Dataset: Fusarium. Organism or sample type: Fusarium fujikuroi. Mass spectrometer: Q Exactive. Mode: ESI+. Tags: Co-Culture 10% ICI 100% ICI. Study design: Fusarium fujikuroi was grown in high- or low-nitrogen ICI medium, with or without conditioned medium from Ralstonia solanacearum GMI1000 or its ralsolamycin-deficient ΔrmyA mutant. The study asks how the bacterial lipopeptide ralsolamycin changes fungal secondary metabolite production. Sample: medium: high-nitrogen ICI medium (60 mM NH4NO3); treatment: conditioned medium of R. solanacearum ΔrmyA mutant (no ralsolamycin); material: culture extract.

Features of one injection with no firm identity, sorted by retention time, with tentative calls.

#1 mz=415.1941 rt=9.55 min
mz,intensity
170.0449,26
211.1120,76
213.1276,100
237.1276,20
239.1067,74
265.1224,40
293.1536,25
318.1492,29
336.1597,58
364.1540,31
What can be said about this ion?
Likely formula C23H27NO6 ([M+H]+, ion C23H28NO6+). What was isolated is the M+1 isotope of that ion. Estimated probability 0.83.

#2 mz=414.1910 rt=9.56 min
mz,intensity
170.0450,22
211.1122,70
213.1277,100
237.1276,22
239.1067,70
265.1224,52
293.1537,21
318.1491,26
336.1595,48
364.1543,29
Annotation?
Likely formula C23H27NO6 ([M+H]+, ion C23H28NO6+). Estimated probability 0.89.
Peak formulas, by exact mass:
170.0450: C7H8NO4+
211.1122: C15H15O+
213.1277: C15H17O+
237.1276: C17H17O+
239.1067: C16H15O2+
265.1224: C18H17O2+
293.1537: C20H21O2+
318.1491: C21H20NO2+
336.1595: C21H22NO3+
364.1543: C22H22NO4+

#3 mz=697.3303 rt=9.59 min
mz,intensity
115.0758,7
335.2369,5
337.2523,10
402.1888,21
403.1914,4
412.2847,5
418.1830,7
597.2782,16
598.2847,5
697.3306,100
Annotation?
No confident formula. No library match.

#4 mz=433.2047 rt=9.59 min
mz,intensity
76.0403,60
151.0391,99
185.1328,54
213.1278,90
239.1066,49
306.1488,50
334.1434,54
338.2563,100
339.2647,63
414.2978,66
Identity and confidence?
Low-mass fragments fit 76.0403 C2H6NO2+. No confident formula. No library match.

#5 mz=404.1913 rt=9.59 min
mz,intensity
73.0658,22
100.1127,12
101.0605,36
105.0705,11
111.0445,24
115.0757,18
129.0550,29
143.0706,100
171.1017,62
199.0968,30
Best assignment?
Candidate ion formulas, none certain: C18H30NO9+ (91% of fragment height). If C18H30NO9+: fragments: 199.0968 C10H15O4+, 171.1017 C9H15O3+, 129.0550 C6H9O3+, 115.0757 C6H11O2+, 111.0445 C6H7O2+, 105.0705 C8H9+, 101.0605 C5H9O2+, 73.0658 C4H9O+. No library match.

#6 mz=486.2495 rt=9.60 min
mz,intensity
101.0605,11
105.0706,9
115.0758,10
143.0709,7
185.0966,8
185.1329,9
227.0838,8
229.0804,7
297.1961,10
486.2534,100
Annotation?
Tentative composition C27H36NO7+. Another ion of the same compound would help confirm this. Estimated probability 0.58.
Peak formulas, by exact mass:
101.0605: C5H9O2+
105.0706: C8H9+
115.0758: C6H11O2+
185.0966: C13H13O+
185.1329: C14H17+
297.1961: C16H27NO4+•
486.2534: precursor

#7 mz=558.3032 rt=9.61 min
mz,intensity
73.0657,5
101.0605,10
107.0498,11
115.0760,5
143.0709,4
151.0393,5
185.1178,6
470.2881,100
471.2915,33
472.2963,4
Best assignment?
Low-mass fragments fit 107.0498 C7H7O+, 101.0605 C5H9O2+. No confident formula. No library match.

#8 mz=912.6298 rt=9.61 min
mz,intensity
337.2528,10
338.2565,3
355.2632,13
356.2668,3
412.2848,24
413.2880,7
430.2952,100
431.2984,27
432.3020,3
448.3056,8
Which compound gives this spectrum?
Tentative composition C52H86N3O10+. Another ion of the same compound would help confirm this. Estimated probability 0.71.
Peak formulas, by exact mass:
337.2528: C24H33O+

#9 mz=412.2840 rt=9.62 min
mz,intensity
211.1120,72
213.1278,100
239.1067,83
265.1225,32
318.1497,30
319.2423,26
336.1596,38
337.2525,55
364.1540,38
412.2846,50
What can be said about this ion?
Tentative composition C26H38NO3+. Possibly formed in the source. Estimated probability 0.52.
Peak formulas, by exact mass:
211.1120: C15H15O+
213.1278: C15H17O+
239.1067: C16H15O2+
319.2423: C24H31+
337.2525: C24H33O+
412.2846: precursor

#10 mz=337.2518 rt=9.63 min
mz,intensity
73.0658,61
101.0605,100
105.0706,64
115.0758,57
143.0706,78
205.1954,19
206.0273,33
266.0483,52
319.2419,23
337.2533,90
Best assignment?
The ion is C24H33O+. Another ion of the same compound would help confirm this.

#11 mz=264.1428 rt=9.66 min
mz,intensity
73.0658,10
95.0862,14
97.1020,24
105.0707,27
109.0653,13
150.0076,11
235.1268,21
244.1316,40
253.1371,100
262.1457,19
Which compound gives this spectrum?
Low-mass fragments fit 105.0707 C8H9+, 97.1020 C7H13+, 95.0862 C7H11+, 73.0658 C4H9O+. No confident formula. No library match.

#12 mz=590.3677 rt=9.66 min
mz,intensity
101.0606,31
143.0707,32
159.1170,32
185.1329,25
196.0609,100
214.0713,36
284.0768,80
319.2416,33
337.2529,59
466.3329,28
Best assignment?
Likely formula C33H51NO8 ([M+H]+, ion C33H52NO8+). Estimated probability 0.85.
Peak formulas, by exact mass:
101.0606: C5H9O2+
159.1170: C12H15+
185.1329: C14H17+
196.0609: C9H10NO4+
214.0713: C9H12NO5+
284.0768: C12H14NO7+
319.2416: C24H31+
337.2529: C24H33O+
466.3329: C30H44NO3+

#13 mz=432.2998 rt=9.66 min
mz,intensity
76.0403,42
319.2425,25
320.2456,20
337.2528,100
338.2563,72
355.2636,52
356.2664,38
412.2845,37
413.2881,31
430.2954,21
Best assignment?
Low-mass fragments fit 76.0403 C2H6NO2+. No confident formula. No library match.

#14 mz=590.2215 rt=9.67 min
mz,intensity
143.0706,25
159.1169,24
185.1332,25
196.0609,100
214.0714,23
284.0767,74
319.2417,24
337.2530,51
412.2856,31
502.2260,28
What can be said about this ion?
Tentative composition C29H36NO12+. Estimated probability 0.55.
Peak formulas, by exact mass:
159.1169: C12H15+
185.1332: C14H17+
196.0609: C9H10NO4+
214.0714: C9H12NO5+
284.0767: C12H14NO7+
319.2417: C24H31+
337.2530: C24H33O+

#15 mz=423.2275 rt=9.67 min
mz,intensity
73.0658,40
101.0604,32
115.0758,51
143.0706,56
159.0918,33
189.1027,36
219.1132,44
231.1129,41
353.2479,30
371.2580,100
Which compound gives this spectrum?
Likely formula C25H30N2O4 ([M+H]+, ion C25H31N2O4+). Estimated probability 0.80.
Peak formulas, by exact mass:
73.0658: C4H9O+
101.0604: C5H9O2+
115.0758: C6H11O2+
159.0918: C10H11N2+
189.1027: C11H13N2O+
219.1132: C12H15N2O2+
231.1129: C13H15N2O2+

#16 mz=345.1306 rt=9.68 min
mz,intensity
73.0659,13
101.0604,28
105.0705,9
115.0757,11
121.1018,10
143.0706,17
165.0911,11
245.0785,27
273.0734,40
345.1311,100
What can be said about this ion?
Likely formula C17H22O6 ([M+Na]+, ion C17H22NaO6+). Estimated probability 0.86.
Peak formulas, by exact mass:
73.0659: C4H9O+
101.0604: C5H9O2+
105.0705: C8H9+
115.0757: C6H11O2+
121.1018: C9H13+
165.0911: C10H13O2+
245.0785: C12H14NaO4+
273.0734: C13H14NaO5+
345.1311: precursor

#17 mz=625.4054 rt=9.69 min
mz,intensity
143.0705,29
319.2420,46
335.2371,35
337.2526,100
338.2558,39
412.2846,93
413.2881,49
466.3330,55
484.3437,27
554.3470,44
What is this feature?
Likely formula C33H53NO9 ([M+NH4]+, ion C33H57N2O9+). Estimated probability 0.72.
Peak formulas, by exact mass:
319.2420: C24H31+
335.2371: C24H31O+
337.2526: C24H33O+
412.2846: C23H40O6+•
413.2881: C18H41N2O8+
466.3330: C30H44NO3+
484.3437: C30H46NO4+

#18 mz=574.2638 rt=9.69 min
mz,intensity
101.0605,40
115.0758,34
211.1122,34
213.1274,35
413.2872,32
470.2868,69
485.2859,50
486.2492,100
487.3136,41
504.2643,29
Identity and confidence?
Tentative composition C30H40NO10+. Estimated probability 0.56.
Peak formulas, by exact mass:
101.0605: C5H9O2+
115.0758: C6H11O2+
211.1122: C15H15O+
213.1274: C15H17O+
486.2492: C27H36NO7+
504.2643: C27H38NO8+

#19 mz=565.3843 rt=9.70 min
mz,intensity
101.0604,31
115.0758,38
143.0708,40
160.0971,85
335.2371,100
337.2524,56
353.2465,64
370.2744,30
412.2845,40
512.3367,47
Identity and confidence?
Tentative composition C31H53N2O7+. Another ion of the same compound would help confirm this. Estimated probability 0.60.
Peak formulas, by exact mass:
101.0604: C5H9O2+
115.0758: C6H11O2+
160.0971: C7H14NO3+
353.2465: C19H33N2O4+
370.2744: C24H36NO2+
412.2845: C23H40O6+•
512.3367: C31H46NO5+

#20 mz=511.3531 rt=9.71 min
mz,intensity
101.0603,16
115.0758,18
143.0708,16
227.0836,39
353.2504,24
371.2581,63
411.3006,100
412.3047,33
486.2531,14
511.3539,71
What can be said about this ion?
Tentative composition C31H47N2O4+. Estimated probability 0.57.
Peak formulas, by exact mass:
101.0603: C5H9O2+
115.0758: C6H11O2+
227.0836: C13H11N2O2+
353.2504: C24H33O2+
371.2581: C24H35O3+
411.3006: C26H39N2O2+
511.3539: precursor

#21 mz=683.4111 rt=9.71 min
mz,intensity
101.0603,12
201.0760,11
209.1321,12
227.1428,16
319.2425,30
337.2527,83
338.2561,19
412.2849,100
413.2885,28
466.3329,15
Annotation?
Tentative composition C35H59N2O11+. Another ion of the same compound would help confirm this. Estimated probability 0.67.
Peak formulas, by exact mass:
101.0603: C5H9O2+
201.0760: C9H13O5+
209.1321: C16H17+
227.1428: C16H19O+
319.2425: C24H31+
337.2527: C24H33O+
412.2849: C26H38NO3+
466.3329: C27H46O6+•

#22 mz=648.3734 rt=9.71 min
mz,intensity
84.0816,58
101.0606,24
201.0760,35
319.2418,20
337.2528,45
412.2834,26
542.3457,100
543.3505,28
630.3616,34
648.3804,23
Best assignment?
Tentative composition C35H54NO10+. Another ion of the same compound would help confirm this. Estimated probability 0.74.
Peak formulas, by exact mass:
84.0816: C5H10N+
101.0606: C5H9O2+
201.0760: C9H13O5+
319.2418: C24H31+
337.2528: C24H33O+
412.2834: C23H40O6+•
542.3457: C29H50O9+•
648.3804: precursor

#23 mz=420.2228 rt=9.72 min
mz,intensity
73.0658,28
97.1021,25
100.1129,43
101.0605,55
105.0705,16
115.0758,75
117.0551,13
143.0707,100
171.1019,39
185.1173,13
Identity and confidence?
Tentative composition C19H34NO9+. Estimated probability 0.56.
Peak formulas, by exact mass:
73.0658: C4H9O+
97.1021: C7H13+
100.1129: C6H14N+
101.0605: C5H9O2+
105.0705: C8H9+
115.0758: C6H11O2+
117.0551: C5H9O3+
171.1019: C9H15O3+
185.1173: C10H17O3+

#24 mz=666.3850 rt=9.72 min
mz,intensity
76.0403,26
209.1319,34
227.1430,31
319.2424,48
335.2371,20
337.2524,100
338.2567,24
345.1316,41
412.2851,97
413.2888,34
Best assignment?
Likely formula C35H55NO11 ([M+H]+, ion C35H56NO11+). Estimated probability 0.76.
Peak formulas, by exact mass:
76.0403: C2H6NO2+
227.1430: C16H19O+
319.2424: C24H31+
335.2371: C24H31O+
337.2524: C24H33O+
412.2851: C26H38NO3+

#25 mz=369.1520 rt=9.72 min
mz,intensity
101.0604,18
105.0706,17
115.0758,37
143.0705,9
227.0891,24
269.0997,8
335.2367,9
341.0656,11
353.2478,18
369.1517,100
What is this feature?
Low-mass fragments fit 105.0706 C8H9+, 101.0604 C5H9O2+. No confident formula. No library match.

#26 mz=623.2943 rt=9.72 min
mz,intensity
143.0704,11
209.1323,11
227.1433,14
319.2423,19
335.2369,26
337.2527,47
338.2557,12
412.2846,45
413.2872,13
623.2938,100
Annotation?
No confident formula. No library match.

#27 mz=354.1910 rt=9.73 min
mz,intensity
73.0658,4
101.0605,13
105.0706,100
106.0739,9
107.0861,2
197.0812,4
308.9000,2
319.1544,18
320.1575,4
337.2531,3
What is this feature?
Likely formula C18H24O6 ([M+NH4]+, ion C18H28NO6+). Estimated probability 0.90.
Peak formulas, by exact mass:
73.0658: C4H9O+
101.0605: C5H9O2+
105.0706: C8H9+
319.1544: C18H23O5+

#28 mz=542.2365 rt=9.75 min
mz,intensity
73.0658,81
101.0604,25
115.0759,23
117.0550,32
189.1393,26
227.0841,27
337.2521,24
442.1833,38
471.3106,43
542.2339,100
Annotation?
Low-mass fragments fit 117.0550 C5H9O3+, 101.0604 C5H9O2+, 73.0658 C4H9O+. No confident formula. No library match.

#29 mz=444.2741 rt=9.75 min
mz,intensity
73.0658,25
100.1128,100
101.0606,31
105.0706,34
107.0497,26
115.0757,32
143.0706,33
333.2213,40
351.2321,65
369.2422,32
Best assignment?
Tentative composition C26H38NO5+. Estimated probability 0.72.
Peak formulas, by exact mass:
73.0658: C4H9O+
100.1128: C6H14N+
101.0606: C5H9O2+
105.0706: C8H9+
107.0497: C7H7O+
115.0757: C6H11O2+
333.2213: C24H29O+
351.2321: C24H31O2+
369.2422: C24H33O3+

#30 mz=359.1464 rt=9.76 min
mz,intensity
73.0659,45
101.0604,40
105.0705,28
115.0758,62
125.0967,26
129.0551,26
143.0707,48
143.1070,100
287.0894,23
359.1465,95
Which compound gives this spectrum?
Likely formula C18H24O6 ([M+Na]+, ion C18H24NaO6+). Another ion of the same compound would help confirm this. Estimated probability 0.81.
Peak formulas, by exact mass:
73.0659: C4H9O+
101.0604: C5H9O2+
105.0705: C8H9+
115.0758: C6H11O2+
125.0967: C8H13O+
129.0551: C6H9O3+
143.1070: C8H15O2+
287.0894: C14H16NaO5+
359.1465: precursor

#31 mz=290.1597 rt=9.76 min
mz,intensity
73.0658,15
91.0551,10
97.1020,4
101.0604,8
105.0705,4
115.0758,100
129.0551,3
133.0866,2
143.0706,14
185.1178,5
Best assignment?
Likely formula C13H20O6 ([M+NH4]+, ion C13H24NO6+). Estimated probability 0.84.
Peak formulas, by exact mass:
73.0658: C4H9O+
91.0551: C7H7+
97.1020: C7H13+
101.0604: C5H9O2+
105.0705: C8H9+
115.0758: C6H11O2+
185.1178: C10H17O3+

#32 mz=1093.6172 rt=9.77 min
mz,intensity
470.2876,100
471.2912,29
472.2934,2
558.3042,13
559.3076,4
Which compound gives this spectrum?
Tentative composition C58H90N2NaO16+. Estimated probability 0.68.

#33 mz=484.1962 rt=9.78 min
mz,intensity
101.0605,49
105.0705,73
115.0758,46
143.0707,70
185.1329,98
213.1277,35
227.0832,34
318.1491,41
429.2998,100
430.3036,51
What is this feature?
Likely formula C26H29NO8 ([M+H]+, ion C26H30NO8+). This scan alone may not settle the call. Estimated probability 0.72.
Peak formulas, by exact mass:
101.0605: C5H9O2+
105.0705: C8H9+
115.0758: C6H11O2+
185.1329: C14H17+
213.1277: C15H17O+
318.1491: C21H20NO2+

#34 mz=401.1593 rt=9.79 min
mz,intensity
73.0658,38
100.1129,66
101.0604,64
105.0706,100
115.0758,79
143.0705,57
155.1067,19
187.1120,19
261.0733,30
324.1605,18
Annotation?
Likely formula C22H24O7 ([M+H]+, ion C22H25O7+). This scan alone may not settle the call. Estimated probability 0.76.
Peak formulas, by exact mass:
73.0658: C4H9O+
101.0604: C5H9O2+
105.0706: C8H9+
115.0758: C6H11O2+
155.1067: C9H15O2+
187.1120: C13H15O+
